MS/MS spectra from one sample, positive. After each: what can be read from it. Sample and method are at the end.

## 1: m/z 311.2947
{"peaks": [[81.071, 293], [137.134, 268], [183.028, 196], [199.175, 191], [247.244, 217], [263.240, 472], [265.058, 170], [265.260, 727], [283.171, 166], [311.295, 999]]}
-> Tentative composition C20H39O2+. Much of the strong signal is not assigned to this ion. Retention time: 70 s.

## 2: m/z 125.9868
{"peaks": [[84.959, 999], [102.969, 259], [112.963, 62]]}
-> Likely inorganic or metal-containing ion. Confidence 0.80. Retention time: 84 s.

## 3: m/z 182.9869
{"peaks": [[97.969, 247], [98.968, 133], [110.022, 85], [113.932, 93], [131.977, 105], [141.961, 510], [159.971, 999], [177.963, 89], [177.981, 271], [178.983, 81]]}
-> Likely inorganic or metal-containing ion. Confidence 0.80. Retention time: 85 s.

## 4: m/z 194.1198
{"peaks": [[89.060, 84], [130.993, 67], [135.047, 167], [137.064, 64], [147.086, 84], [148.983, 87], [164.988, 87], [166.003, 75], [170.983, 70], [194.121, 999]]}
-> Neutral losses: C3H9N to 135.047. Fragments with one fitting formula: 89.060 C4H9O2+. Often a marker: 89.060 (polyethylene glycol unit); isomers are possible. No confident formula. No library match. Retention time: 87 s.

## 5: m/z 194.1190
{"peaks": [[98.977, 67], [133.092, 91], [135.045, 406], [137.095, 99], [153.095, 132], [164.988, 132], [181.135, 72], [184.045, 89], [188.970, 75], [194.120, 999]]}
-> Tentative composition C11H16NO2+. This scan alone may not settle the call. Retention time: 88 s.

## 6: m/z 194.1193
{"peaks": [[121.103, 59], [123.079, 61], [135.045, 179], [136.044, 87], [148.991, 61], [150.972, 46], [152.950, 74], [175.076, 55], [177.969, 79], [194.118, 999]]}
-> Composition C11H16NO2+; not identified further. This scan alone may not settle the call. Retention time: 90 s.

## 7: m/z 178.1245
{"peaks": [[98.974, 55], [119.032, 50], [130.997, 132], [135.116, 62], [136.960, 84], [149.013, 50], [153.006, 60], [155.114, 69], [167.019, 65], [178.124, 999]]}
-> Tentative composition C11H16NO+. This scan alone may not settle the call. Retention time: 92 s.

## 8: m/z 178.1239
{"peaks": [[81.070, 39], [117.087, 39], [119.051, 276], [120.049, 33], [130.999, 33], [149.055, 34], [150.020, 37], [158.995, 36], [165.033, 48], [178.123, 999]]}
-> Composition C11H16NO+; not identified further. This scan alone may not settle the call. Confidence 0.97. Retention time: 100 s.
Chance of each structure for C11H16NO [M]+: trimethyl(phenacyl)azanium, C[N+](C)(C)CC(=O)c1ccccc1 0.14; trimethyl-(4-methylbenzoyl)azanium, Cc1ccc(C(=O)[N+](C)(C)C)cc1 0.09; (2-formylphenyl)methyl-trimethylazanium, C[N+](C)(C)Cc1ccccc1C=O 0.08; [(E)-2-(4-hydroxyphenyl)ethenyl]-trimethylazanium, C[N+](C)(C)C=Cc1ccc(O)cc1 0.04; other 0.65
Fragment ions: m/z 81.070 C6H9+ (C5H7NO lost); m/z 119.051 C8H7O+ (C3H9N lost); m/z 178.123 C11H16NO+ precursor

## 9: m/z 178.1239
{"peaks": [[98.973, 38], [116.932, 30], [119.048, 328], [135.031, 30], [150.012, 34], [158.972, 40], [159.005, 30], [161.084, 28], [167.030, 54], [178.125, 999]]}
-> Tentative composition C11H16NO+. This scan alone may not settle the call. Confidence 0.89. Retention time: 101 s.
Fragment ions: m/z 119.048 C8H7O+ (C3H9N lost); m/z 178.125 C11H16NO+ precursor

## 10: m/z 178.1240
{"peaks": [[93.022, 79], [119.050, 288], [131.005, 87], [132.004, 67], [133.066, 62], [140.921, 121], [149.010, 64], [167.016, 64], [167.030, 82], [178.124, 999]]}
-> Composition C11H16NO+; not identified further. This scan alone may not settle the call. Retention time: 104 s.

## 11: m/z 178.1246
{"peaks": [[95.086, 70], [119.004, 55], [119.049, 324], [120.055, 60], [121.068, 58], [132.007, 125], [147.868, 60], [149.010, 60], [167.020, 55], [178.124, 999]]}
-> Composition C11H16NO+; not identified further. This scan alone may not settle the call. Retention time: 105 s.

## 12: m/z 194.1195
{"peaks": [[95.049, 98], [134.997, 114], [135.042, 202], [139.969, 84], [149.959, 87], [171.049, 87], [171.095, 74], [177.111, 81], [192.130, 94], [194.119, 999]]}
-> Tentative composition C11H16NO2+. This scan alone may not settle the call. Retention time: 119 s.

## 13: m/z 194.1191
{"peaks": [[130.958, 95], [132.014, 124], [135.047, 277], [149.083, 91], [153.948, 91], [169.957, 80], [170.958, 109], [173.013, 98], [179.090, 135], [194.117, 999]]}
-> Tentative composition C11H16NO2+. This scan alone may not settle the call. Retention time: 122 s.

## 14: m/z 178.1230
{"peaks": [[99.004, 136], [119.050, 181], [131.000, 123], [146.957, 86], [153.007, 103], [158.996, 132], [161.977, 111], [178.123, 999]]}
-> Composition C11H16NO+; not identified further. This scan alone may not settle the call. Retention time: 135 s.

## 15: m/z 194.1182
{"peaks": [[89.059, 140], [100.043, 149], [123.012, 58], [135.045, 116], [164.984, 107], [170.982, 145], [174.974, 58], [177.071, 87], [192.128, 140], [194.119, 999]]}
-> Composition C11H16NO2+; not identified further. This scan alone may not settle the call. Retention time: 152 s.

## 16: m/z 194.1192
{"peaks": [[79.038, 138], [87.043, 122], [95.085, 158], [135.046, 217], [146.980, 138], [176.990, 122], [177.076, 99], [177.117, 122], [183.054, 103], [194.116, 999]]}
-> Composition C11H16NO2+; not identified further. This scan alone may not settle the call. Retention time: 153 s.

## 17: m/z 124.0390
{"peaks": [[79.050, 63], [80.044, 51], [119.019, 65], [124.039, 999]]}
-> Tentative composition C6H6NO2+. This scan alone may not settle the call. Retention time: 159 s.

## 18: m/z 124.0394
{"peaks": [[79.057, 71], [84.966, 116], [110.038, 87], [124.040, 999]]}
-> Tentative composition C6H6NO2+. This scan alone may not settle the call. Retention time: 166 s.

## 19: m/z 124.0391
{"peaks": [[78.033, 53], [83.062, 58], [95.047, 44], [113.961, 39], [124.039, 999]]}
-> Tentative composition C6H6NO2+. This scan alone may not settle the call. Retention time: 169 s.

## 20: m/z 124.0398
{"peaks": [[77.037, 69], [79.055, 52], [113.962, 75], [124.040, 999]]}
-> Composition C6H6NO2+; not identified further. This scan alone may not settle the call. Retention time: 179 s.

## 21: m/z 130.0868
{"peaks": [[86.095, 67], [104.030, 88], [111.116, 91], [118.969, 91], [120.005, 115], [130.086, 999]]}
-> Tentative composition C6H12NO2+. Retention time: 179 s.

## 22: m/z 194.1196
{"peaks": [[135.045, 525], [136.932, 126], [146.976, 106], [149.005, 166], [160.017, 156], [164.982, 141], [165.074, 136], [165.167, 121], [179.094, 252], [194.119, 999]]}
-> Tentative composition C11H16NO2+. This scan alone may not settle the call. Retention time: 184 s.

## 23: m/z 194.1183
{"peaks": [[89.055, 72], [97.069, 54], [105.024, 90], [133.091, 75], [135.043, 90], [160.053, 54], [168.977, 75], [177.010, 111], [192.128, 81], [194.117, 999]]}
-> Tentative composition C11H16NO2+. This scan alone may not settle the call. Retention time: 185 s.

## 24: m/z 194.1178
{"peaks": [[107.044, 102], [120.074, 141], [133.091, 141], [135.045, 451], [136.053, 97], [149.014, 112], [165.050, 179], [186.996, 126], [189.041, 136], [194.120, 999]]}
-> Neutral losses: C3H9N to 135.045. No confident formula. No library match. Retention time: 186 s.

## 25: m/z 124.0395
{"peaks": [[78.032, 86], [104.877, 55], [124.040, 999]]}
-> Likely formula C6H5NO2 ([M+H]+, ion C6H6NO2+). This scan alone may not settle the call. Confidence 0.84. Retention time: 187 s.
Chance of each structure for C6H5NO2 [M+H]+: Picolinic acid, O=C(O)c1ccccn1 0.33; other 0.67
Fragment ions: m/z 78.032 C5H4N+ (CH2O2 lost); m/z 124.040 C6H6NO2+ precursor

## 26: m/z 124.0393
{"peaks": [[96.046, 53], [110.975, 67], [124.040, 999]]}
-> Composition C6H6NO2+; not identified further. This scan alone may not settle the call. Retention time: 203 s.

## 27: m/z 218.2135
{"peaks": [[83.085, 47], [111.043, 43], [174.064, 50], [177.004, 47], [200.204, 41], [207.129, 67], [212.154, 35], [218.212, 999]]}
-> Tentative composition C12H28NO2+. This scan alone may not settle the call. Retention time: 205 s.

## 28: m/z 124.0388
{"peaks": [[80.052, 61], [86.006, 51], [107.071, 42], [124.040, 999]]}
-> Composition C6H6NO2+; not identified further. This scan alone may not settle the call. Retention time: 206 s.

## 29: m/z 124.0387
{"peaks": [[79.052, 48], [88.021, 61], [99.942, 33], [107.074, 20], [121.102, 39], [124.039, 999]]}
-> Composition C6H6NO2+; not identified further. This scan alone may not settle the call. Retention time: 208 s.

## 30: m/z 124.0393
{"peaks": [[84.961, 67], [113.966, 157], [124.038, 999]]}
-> Composition C6H6NO2+; not identified further. This scan alone may not settle the call. Retention time: 211 s.

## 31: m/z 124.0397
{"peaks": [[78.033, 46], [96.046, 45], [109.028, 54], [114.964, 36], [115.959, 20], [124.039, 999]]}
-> Likely formula C6H5NO2 ([M+H]+, ion C6H6NO2+). Retention time: 215 s.

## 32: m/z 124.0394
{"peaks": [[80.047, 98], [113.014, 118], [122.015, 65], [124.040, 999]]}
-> Composition C6H6NO2+; not identified further. This scan alone may not settle the call. Retention time: 215 s.

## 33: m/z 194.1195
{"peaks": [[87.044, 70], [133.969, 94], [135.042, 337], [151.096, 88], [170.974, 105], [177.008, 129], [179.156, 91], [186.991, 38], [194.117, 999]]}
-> Tentative composition C11H16NO2+. This scan alone may not settle the call. Retention time: 217 s.

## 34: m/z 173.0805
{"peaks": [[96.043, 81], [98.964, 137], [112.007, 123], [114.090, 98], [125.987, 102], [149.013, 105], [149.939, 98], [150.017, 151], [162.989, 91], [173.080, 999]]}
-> Tentative composition C8H13O4+. The call may need more than this one scan. Retention time: 220 s.

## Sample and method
Instrument: maXis
Sample: run type: blank; method: reverse phase C18, ESI positive, maXis Impact HD
Data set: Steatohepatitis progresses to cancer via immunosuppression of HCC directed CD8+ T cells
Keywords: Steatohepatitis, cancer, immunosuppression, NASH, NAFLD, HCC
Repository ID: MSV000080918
